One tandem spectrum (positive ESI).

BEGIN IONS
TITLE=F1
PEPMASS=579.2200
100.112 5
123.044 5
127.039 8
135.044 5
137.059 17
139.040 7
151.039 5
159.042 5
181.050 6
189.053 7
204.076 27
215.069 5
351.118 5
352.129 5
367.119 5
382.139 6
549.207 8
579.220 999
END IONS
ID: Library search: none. Formula: undetermined. Low-mass fragments fit 139.040 C7H7O3+, 127.039 C6H7O3+, 123.044 C7H7O2+, 100.112 C6H14N+. Energy setting: 27.5.

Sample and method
Source given for the study: Callistemon rigidus
Instrument: Q Exactive
Data set: Reference metabolome of Callistemon rigidus, several tissues, redundant spectra removed
